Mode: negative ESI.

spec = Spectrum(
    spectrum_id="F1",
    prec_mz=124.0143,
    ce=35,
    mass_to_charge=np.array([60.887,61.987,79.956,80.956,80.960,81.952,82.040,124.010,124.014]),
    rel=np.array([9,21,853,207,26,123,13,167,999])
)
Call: Reads as inorganic or metal-containing ion. Observed at 163 s.

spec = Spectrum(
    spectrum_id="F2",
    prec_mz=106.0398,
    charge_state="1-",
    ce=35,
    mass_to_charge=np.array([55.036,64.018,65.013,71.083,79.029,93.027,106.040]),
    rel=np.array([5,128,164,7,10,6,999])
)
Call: Small ions: 79.029 C4H3N2-, 64.018 C4H2N-. Observed at 166 s.

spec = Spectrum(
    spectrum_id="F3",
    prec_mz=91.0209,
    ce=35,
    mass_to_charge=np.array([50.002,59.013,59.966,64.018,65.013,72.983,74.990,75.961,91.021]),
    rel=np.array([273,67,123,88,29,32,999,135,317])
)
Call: Not annotated. The spectrum may be mixed. Observed at 200 s.

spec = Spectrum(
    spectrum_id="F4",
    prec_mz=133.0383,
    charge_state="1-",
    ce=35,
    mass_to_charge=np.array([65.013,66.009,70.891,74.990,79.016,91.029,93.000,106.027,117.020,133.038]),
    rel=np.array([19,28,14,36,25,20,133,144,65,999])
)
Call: Mass differences fit HCN to 106.027. Small ions: 91.029 C5H3N2-. Observed at 205 s.

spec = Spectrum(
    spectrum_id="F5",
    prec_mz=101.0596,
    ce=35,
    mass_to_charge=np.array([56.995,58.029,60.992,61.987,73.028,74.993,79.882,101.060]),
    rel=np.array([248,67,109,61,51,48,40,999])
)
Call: Small ions: 73.028 C3H5O2-, 58.029 C2H4NO-. The spectrum may be mixed. Observed at 215 s.

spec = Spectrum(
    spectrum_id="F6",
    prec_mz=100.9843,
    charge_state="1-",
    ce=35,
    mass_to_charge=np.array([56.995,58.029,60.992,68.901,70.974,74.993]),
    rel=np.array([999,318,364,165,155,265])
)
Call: Mass differences fit CH2O to 70.974, CO2 to 56.995. Observed at 218 s.

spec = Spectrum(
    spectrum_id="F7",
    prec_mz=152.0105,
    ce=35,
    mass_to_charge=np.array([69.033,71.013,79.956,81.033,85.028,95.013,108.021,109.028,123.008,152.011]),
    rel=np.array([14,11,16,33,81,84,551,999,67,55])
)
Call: Mass differences fit CO2 to 108.021. Small ions: 95.013 C5H3O2-, 85.028 C4H5O2-. Observed at 227 s.

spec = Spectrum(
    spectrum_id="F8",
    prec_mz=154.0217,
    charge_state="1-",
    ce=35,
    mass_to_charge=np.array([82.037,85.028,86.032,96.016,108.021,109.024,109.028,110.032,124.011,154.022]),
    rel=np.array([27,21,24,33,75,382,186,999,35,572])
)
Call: Mass differences fit CO2 to 110.032. Observed at 230 s.

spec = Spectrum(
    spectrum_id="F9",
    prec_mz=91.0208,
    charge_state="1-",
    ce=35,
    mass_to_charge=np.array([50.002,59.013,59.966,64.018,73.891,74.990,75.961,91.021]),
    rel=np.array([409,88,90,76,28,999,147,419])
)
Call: No confident match or formula. Observed at 244 s.

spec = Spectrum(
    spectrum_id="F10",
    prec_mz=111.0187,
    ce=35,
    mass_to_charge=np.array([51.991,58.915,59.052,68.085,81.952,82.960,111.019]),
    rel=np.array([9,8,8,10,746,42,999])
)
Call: Reads as inorganic or metal-containing ion. Observed at 246 s.

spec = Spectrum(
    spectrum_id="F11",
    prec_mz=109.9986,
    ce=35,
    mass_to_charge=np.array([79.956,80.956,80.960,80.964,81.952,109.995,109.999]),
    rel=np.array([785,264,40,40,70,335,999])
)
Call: Reads as inorganic or metal-containing ion. Observed at 250 s.

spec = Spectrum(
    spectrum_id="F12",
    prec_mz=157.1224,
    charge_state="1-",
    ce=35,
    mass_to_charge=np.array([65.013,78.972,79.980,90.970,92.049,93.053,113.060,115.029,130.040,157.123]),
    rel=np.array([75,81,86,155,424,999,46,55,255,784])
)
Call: Unknown. The spectrum may be mixed. Observed at 251 s.

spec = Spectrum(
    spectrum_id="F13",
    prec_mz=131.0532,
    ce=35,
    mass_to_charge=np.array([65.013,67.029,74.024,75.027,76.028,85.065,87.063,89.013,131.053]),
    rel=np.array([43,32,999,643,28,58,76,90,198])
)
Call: Small ions: 85.065 C5H9O-. Observed at 265 s.

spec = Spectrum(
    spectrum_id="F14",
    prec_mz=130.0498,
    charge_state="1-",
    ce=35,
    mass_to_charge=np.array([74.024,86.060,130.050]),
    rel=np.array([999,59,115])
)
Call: Ion C5H8NO3-, likely [M-H]- of C5H9NO3; structure open. Observed at 267 s.
Possible structures for C5H9NO3 [M-H]- (probability): 4-hydroxyproline, O=C(O)C1CC(O)CN1 0.14; other 0.86
Peak assignments: 130.050 precursor; 86.060 C4H8NO-; 74.024 C2H4NO2-

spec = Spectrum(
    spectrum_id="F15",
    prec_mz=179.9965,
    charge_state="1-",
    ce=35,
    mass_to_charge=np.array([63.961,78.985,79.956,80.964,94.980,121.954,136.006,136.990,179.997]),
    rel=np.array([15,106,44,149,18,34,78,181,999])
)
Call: Reads as inorganic or metal-containing ion. Observed at 274 s.

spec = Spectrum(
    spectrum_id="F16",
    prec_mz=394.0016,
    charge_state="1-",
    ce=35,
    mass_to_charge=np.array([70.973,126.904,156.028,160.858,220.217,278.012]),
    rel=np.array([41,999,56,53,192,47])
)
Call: Reads as inorganic or metal-containing ion. Observed at 277 s.

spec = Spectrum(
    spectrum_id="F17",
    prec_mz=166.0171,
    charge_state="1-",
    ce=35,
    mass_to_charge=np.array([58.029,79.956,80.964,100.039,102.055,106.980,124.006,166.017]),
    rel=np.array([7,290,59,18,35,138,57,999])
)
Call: Likely N-Acetyltaurine, CC(=O)NCCS(=O)(=O)O (C4H9NO4S, [M-H]-). Likely class: Organic sulfonic acids and derivatives. Observed at 279 s.
Possible structures for C4H9NO4S [M-H]- (probability): N-Acetyltaurine, CC(=O)NCCS(=O)(=O)O 0.75; other 0.25
Peak assignments: 166.017 precursor; 124.006 C2H6NO3S- taurine; 106.980 C2H3O3S-; 102.055 C4H8NO2-; 100.039 C4H6NO2-; 80.964 HO3S-

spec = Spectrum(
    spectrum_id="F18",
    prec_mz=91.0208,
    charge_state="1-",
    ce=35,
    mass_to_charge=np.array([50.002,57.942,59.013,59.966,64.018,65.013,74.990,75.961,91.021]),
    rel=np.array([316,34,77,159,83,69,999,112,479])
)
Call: No annotation. Observed at 280 s.

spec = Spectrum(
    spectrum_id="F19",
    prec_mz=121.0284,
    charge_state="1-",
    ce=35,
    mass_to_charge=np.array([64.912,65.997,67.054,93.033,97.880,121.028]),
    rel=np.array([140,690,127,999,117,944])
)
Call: Mass differences fit CO to 93.033. Small ions: 93.033 C6H5O-. Commonly read as 93.033 (phenolate), though other structures fit. Observed at 284 s.

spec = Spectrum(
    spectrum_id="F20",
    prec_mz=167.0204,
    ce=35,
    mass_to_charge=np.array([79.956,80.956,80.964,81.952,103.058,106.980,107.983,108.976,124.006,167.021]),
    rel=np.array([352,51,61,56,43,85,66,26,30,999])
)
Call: Reads as inorganic or metal-containing ion. Observed at 287 s.

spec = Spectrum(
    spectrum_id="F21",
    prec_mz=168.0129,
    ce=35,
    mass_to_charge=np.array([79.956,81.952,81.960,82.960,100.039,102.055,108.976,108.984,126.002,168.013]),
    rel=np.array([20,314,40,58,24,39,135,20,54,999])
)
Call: Reads as inorganic or metal-containing ion. Observed at 288 s.

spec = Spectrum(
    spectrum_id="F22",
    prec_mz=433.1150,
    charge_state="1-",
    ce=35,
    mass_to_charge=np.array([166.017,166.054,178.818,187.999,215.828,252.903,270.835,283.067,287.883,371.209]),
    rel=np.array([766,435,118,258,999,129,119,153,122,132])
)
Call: Tentative composition C22H17N4O6-. Much of the strong signal is not assigned to this ion. Observed at 291 s.

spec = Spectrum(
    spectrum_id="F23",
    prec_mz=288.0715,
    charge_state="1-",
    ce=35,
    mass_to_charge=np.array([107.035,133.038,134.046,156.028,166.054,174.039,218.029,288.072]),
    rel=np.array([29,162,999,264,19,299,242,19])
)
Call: Likely Adenosine, Nc1ncnc2c1ncn2C1OC(CO)C(O)C1O or a close isomer (C10H13N5O4, [M+Na-2H]-). Another ion of the same compound would help confirm this. Observed at 297 s.
Peak assignments: 174.039 C7H7N2NaO2-•; 134.046 C5H4N5-; 133.038 C7H5N2O-

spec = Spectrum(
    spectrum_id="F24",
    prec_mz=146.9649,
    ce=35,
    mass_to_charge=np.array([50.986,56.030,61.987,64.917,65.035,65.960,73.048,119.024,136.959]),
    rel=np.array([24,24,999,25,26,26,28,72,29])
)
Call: Reads as inorganic or metal-containing ion. Observed at 313 s.

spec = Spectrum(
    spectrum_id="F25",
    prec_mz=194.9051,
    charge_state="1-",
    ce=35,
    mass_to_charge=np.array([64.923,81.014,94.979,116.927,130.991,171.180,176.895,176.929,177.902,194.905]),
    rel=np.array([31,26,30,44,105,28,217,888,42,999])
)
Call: Reads as inorganic or metal-containing ion. Observed at 326 s.

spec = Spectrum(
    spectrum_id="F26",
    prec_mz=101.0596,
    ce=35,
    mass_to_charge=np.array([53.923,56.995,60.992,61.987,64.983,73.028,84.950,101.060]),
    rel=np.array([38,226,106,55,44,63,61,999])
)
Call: Small ions: 73.028 C3H5O2-. The spectrum may be mixed. Observed at 332 s.

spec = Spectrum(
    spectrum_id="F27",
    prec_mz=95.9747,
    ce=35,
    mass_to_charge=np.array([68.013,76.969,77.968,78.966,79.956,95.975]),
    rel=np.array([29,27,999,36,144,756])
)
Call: Reads as inorganic or metal-containing ion. The spectrum may be mixed. Observed at 342 s.

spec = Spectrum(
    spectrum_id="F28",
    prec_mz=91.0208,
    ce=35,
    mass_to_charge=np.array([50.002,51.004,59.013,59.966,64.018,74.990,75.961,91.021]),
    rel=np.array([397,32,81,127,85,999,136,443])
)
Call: Not annotated. The spectrum may be mixed. Observed at 369 s.

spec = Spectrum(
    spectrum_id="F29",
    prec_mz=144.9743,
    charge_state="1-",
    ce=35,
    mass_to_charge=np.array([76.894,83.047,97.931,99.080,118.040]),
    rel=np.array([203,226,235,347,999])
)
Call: No annotation. The spectrum may be mixed. Observed at 369 s.

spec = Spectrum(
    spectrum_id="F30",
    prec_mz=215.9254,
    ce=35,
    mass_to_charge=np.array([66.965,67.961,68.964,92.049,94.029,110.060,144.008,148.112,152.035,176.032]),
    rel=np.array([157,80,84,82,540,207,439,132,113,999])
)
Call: No annotation. Observed at 370 s.

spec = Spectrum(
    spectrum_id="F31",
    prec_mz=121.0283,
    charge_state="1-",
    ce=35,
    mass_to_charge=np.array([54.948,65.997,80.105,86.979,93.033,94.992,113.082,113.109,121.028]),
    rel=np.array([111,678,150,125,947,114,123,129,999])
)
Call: Mass differences fit CO to 93.033. Small ions: 93.033 C6H5O-. Commonly read as 93.033 (phenolate), though other structures fit. Observed at 372 s.

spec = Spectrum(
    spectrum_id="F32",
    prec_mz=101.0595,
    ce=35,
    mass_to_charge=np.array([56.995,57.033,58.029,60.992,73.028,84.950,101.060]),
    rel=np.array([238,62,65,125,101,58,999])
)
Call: Mass differences fit C2H4 to 73.028. Small ions: 73.028 C3H5O2-, 57.033 C3H5O-. The spectrum may be mixed. Observed at 391 s.

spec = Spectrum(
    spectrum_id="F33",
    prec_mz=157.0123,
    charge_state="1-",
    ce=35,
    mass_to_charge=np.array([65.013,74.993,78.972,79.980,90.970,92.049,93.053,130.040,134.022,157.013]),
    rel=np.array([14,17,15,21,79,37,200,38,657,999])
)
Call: Unknown. Observed at 401 s.

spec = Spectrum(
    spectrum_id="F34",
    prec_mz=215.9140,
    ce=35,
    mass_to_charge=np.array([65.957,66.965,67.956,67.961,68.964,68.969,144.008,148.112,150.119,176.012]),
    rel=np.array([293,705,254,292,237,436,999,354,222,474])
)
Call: Not annotated. The spectrum may be mixed. Observed at 416 s.

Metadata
MS platform: Q Exactive
Sample: material: standard mix of compounds in water; run type: standard; method: HILIC negative mode DDA; sample source: Standards; chromatography: HILIC; SeQuant ZIC- pHILIC (150 x 2.1mm,5um)
Data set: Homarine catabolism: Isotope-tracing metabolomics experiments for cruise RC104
